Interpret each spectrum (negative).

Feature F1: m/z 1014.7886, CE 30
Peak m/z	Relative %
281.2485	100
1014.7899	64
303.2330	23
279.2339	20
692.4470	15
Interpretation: Likely formula C61H110NO8P ([M-H]-, ion C61H109NO8P-). Likely class: Glycerophospholipids. Estimated probability 0.86. Observed at 18.9 min.
Candidates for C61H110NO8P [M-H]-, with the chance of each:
  CCCCCC=CCC=CCC=CCC=CCCCC(=O)NCCOP(=O)(O)OCC(COC=CCCCCCCCCCCCCCCCC)OC(=O)CCCCCCCC=CCCCCCCCC 0.25
  not listed 0.75
Peak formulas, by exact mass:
  281.2485 = C18H33O2-
  303.2330 = C20H31O2-
  1014.7899 = C61H109NO8P- (precursor)

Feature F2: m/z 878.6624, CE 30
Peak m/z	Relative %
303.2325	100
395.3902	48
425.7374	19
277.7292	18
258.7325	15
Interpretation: Best ion formula, uncertain: C51H93NO8P-. Estimated probability 0.72. Observed at 18.9 min.
Peak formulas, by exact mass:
  303.2325 = C20H31O2-
  395.3902 = C26H51O2-

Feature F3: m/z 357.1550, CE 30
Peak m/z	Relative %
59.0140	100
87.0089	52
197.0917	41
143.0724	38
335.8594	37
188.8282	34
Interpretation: Best ion formula, uncertain: C17H25O8-. This scan alone may not settle the call. Estimated probability 0.84. The spectrum may be mixed. Observed at 18.9 min.
Peak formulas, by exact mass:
  59.0140 = C2H3O2-
  87.0089 = C3H3O3-

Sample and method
Source: Caenorhabditis elegans
Instrument: Thermo Orbitrap ID-X Tribrid
Time: day 1 adult
Material: whole worms (day 1 adults)
Genotype: wild type
Medium: NGM plates with OP50, 51 mM NaCl
Method: negative mode lipidomics, C18
This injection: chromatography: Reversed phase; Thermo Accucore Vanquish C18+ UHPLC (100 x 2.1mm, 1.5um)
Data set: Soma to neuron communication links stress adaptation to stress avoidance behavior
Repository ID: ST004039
